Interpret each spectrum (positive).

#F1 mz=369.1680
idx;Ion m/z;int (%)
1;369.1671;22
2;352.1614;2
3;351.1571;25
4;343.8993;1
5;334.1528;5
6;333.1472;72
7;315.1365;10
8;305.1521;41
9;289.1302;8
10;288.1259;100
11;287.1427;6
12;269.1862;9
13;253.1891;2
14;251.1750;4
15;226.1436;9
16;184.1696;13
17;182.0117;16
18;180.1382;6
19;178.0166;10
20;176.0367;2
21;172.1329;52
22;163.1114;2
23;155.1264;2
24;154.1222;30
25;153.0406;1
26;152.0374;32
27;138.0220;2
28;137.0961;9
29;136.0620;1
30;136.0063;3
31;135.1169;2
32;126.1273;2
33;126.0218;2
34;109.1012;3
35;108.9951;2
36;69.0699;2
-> Precursor loses H2O to 351.1571, 2 H2O to 333.1472, CH2O2 + H2O to 305.1521. Tentative formulas, best first: C16H26N4O4P+ (95% of fragment height); C14H29N2O7S+ (92% of fragment height). If right, neutral C16H25N4O4P, [M+H]+. If C16H26N4O4P+: fragment formulas: 351.1571 C16H24N4O3P+, 184.1696 C11H22NO+, 180.1382 C11H18NO+, 154.1222 C9H16NO+, 137.0961 C9H13O+. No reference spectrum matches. Retention 35 s.

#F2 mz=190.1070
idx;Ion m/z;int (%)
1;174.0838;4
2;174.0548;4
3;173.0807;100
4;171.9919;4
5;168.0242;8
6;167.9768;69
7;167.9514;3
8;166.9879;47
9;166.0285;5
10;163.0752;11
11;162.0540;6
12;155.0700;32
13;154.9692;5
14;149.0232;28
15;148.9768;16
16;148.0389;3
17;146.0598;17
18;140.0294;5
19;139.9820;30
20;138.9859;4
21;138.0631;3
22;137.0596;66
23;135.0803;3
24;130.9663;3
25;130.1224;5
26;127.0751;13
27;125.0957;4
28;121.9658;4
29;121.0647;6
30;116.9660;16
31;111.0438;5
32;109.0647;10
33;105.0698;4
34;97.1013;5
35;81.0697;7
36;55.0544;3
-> C8H16NO4+; most likely C8H12O4 as [M+NH4]+. No structure assigned. Some main peaks are unassigned, so the spectrum may be mixed. Retention 65 s.

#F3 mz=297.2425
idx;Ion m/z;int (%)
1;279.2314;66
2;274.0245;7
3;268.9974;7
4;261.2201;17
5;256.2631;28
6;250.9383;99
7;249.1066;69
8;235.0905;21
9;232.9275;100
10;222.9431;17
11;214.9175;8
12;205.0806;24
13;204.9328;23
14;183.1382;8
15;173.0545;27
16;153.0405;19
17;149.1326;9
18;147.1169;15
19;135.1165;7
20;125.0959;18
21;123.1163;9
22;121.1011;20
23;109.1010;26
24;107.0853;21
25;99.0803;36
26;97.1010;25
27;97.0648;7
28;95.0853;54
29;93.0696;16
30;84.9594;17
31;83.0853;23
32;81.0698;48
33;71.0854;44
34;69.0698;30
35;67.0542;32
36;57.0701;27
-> Ion formula C18H33O3+; adduct and structure open. Estimated probability 1.00. Retention 68 s.
Peaks: 279.2314: C18H31O2+ (H2O lost); 261.2201: C18H29O+ (2 H2O lost); 183.1382: C11H19O2+ (C7H14O lost); 149.1326: C11H17+ (C7H16O3 lost); 147.1169: C11H15+ (C7H18O3 lost); 135.1165: C10H15+ (C8H18O3 lost); 125.0959: C8H13O+ (C10H20O2 lost); 123.1163: C9H15+ (C9H18O3 lost); 109.1010: C8H13+ (C10H20O3 lost); 107.0853: C8H11+ (C10H22O3 lost); 99.0803: C6H11O+ (C12H22O2 lost); 97.1010: C7H13+; 97.0648: C6H9O+; 95.0853: C7H11+; 93.0696: C7H9+; 83.0853: C6H11+; 81.0698: C6H9+; 71.0854: C5H11+; 69.0698: C5H9+; 67.0542: C5H7+; 57.0701: C4H9+

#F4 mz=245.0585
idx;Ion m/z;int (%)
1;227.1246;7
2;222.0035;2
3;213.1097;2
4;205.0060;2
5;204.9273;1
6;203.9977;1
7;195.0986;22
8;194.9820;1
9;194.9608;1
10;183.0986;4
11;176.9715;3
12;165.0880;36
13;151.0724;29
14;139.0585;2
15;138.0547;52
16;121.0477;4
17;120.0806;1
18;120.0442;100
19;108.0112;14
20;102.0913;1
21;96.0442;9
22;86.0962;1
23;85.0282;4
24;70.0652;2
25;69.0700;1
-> C9H13N2O4S+; most likely C9H12N2O4S as [M+H]+. No structure assigned. Estimated probability 0.72. Retention 82 s.
Peaks: 138.0547: C7H8NO2+ (C2H5NO2S lost); 120.0442: C7H6NO+ (C2H7NO3S lost); 108.0112: C2H6NO2S+ (C7H7NO2 lost); 96.0442: C5H6NO+ (C4H7NO3S lost); 85.0282: C4H5O2+ (C5H8N2O2S lost)

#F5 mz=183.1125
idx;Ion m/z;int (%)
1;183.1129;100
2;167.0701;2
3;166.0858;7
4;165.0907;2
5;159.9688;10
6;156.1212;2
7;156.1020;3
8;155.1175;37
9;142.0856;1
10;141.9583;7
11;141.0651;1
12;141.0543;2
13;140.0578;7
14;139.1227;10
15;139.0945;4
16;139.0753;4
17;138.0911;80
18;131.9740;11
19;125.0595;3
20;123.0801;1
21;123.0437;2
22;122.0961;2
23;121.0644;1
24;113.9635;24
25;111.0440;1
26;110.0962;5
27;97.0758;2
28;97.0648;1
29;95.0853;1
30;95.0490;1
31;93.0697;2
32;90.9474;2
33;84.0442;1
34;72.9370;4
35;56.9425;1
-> C9H15N2O2+; most likely C9H14N2O2 as [M+H]+. No structure assigned. Estimated probability 0.81. Retention 99 s.
Peaks: 183.1129: precursor; 166.0858: C9H12NO2+ (NH3 lost); 155.1175: C8H15N2O+ (CO lost); 139.1227: C8H15N2+ (CO2 lost); 139.0753: C8H11O2+ (CH4N2 lost); 138.0911: C8H12NO+ (CH3NO lost); 110.0962: C7H12N+ (C2H3NO2 lost)

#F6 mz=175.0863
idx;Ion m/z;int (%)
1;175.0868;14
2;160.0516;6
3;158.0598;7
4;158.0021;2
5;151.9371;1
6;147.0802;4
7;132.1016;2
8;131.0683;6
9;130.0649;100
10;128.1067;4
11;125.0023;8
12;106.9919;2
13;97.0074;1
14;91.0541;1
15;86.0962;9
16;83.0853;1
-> [M+H]+ of C10H10N2O; best candidate, uncertain: indole-3-acetamide, NC(=O)Cc1c[nH]c2ccccc12. Class: Indoles and derivatives. Estimated probability 0.63. Retention 134 s.
Possible structures for C10H10N2O [M+H]+ (probability): indole-3-acetamide, NC(=O)Cc1c[nH]c2ccccc12: 0.63; N-(1H-indol-3-ylmethyl)formamide, O=CNCc1c[nH]c2ccccc12: 0.06; not listed: 0.31
Peaks: 175.0868: precursor; 158.0598: C10H8NO+ (NH3 lost); 130.0649: C9H8N+ (CH3NO lost)

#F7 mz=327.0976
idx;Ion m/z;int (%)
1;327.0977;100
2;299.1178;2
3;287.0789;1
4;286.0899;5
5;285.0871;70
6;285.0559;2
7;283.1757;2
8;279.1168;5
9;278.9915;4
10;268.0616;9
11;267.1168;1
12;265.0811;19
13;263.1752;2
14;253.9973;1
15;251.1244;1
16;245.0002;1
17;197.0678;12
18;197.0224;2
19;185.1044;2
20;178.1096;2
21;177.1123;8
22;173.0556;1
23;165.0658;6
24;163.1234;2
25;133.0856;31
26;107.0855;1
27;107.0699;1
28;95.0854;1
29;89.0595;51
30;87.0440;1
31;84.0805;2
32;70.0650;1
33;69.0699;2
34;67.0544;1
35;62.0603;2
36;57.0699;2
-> Precursor loses C2H2O to 285.0871. Fragments with one fitting formula: 89.0595 C4H9O2+. No formula scored well. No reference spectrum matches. Retention 144 s.

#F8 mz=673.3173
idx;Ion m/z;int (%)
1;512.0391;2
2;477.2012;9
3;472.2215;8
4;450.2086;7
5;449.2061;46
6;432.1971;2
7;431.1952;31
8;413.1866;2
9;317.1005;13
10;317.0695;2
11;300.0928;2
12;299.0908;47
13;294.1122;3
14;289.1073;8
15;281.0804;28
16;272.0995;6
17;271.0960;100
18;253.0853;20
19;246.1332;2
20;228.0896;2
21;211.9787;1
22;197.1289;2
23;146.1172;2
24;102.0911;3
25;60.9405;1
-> No formula scored well. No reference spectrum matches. Retention 169 s.

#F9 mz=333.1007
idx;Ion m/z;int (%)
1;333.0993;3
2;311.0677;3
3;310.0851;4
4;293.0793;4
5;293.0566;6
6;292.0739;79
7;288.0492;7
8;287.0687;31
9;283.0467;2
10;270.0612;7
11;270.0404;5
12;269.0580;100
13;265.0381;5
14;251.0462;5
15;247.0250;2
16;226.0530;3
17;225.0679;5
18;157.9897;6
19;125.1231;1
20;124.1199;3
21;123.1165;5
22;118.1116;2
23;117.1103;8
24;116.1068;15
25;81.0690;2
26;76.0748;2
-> Fragments with one fitting formula: 123.1165 C9H15+, 116.1068 C6H14NO+. No formula scored well. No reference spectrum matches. Retention 169 s.

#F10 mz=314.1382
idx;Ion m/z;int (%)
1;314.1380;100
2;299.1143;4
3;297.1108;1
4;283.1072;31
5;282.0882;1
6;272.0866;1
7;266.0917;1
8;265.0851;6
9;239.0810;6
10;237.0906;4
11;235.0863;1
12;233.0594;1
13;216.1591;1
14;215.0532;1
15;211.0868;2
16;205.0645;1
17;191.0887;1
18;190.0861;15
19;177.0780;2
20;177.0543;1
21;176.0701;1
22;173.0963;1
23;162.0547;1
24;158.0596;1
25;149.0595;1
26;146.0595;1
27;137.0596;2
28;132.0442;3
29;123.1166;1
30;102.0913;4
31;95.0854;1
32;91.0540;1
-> C18H20NO4+; most likely C18H19NO4 as [M+H]+. No structure assigned. Retention 182 s.

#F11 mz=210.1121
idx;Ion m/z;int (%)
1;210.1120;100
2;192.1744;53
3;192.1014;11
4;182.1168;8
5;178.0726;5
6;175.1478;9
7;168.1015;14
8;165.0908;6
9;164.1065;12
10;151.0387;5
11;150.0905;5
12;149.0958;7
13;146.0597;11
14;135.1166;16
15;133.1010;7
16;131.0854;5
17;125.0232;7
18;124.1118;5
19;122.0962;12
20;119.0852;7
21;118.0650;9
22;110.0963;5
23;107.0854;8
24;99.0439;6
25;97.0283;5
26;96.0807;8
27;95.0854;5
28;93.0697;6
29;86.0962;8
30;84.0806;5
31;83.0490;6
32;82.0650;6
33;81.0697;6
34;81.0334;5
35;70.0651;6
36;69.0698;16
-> Ion formula C11H16NO3+; adduct and structure open. Estimated probability 0.98. Retention 189 s.
Peaks: 210.1120: precursor; 192.1014: C11H14NO2+ (H2O lost); 182.1168: C10H16NO2+ (CO lost); 168.1015: C9H14NO2+ (C2H2O lost); 165.0908: C10H13O2+ (CH3NO lost); 164.1065: C10H14NO+ (CH2O2 lost); 151.0387: C8H7O3+ (C3H9N lost); 150.0905: C9H12NO+ (C2H4O2 lost); 149.0958: C10H13O+ (CH3NO2 lost); 146.0597: C9H8NO+ (C2H8O2 lost); 135.1166: C10H15+ (CHNO3 lost); 131.0854: C10H11+ (CH5NO3 lost); 125.0232: C6H5O3+ (C5H11N lost); 124.1118: C8H14N+ (C3H2O3 lost); 122.0962: C8H12N+ (C3H4O3 lost); 119.0852: C9H11+ (C2H5NO3 lost); 118.0650: C8H8N+ (C3H8O3 lost); 110.0963: C7H12N+ (C4H4O3 lost); 107.0854: C8H11+ (C3H5NO3 lost); 99.0439: C5H7O2+ (C6H9NO lost); 97.0283: C5H5O2+ (C6H11NO lost); 96.0807: C6H10N+ (C5H6O3 lost); 95.0854: C7H11+ (C4H5NO3 lost); 93.0697: C7H9+ (C4H7NO3 lost); 86.0962: C5H12N+ (C6H4O3 lost); 84.0806: C5H10N+ (C6H6O3 lost); 83.0490: C5H7O+ (C6H9NO2 lost); 82.0650: C5H8N+ (C6H8O3 lost); 81.0697: C6H9+ (C5H7NO3 lost); 81.0334: C5H5O+ (C6H11NO2 lost); 70.0651: C4H8N+ (C7H8O3 lost); 69.0698: C5H9+ (C6H7NO3 lost)

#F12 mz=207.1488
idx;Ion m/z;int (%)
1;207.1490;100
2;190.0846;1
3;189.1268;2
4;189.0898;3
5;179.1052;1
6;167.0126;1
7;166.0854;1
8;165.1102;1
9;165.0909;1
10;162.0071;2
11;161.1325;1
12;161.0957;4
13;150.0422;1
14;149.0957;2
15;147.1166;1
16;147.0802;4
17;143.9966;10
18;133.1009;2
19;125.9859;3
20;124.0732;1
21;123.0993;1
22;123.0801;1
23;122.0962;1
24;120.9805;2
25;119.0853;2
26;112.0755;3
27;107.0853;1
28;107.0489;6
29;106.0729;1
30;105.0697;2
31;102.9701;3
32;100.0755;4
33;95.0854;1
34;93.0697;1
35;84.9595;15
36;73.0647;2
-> Tentative composition C12H19N2O+. This ion alone may not settle the call. Retention 192 s.

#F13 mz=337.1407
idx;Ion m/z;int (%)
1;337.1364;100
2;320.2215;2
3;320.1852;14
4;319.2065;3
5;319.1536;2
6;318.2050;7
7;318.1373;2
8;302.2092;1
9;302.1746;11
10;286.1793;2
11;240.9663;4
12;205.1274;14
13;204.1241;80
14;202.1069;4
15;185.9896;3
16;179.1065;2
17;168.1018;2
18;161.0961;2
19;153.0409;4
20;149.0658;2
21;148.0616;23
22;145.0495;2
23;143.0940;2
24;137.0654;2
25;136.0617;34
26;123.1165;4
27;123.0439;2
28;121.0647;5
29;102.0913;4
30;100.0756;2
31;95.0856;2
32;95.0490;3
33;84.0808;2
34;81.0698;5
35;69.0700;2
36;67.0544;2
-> Fragments with one fitting formula: 148.0616 C6H6N5+, 136.0617 C5H6N5+, 123.1165 C9H15+, 121.0647 C8H9O+, 102.0913 C5H12NO+, 81.0698 C6H9+. No formula scored well. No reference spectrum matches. Retention 193 s.

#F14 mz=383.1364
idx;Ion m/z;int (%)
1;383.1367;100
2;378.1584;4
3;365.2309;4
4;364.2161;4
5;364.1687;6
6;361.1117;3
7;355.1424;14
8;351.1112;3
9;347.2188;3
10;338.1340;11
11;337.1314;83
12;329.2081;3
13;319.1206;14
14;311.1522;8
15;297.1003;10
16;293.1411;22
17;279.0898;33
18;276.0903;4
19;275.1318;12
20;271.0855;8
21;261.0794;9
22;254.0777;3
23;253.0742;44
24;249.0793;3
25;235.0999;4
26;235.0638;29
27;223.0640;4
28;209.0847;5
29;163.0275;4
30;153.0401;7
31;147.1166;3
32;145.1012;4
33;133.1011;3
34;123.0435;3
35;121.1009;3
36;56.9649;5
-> Precursor loses CO to 355.1424, CH2O2 to 337.1314, CH2O2 + H2O to 319.1206. No formula scored well. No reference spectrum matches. Retention 193 s.

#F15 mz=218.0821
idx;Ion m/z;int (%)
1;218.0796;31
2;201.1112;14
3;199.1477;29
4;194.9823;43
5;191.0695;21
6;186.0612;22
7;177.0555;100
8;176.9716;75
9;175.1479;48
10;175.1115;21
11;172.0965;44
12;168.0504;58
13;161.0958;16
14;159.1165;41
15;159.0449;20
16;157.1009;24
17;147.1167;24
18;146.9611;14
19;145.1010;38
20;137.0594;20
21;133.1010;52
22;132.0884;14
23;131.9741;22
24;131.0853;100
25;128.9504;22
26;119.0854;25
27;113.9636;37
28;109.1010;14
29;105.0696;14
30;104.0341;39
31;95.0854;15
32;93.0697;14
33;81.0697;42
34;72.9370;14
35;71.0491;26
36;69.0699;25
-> Fragments with one fitting formula: 131.0853 C10H11+, 119.0854 C9H11+, 105.0696 C8H9+, 93.0697 C7H9+, 81.0697 C6H9+, 71.0491 C4H7O+, 69.0699 C5H9+. No formula scored well. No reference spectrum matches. Retention 193 s.

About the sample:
Organism: Alternaria
Mass spectrometer: Q Exactive
Material: fungal culture extract
Time: 3 weeks
Method: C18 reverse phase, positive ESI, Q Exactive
Extract: ethyl acetate
Dataset: Chemical and Genetic Fungal Diversity
Tags: LCMS, ALTERNARIA
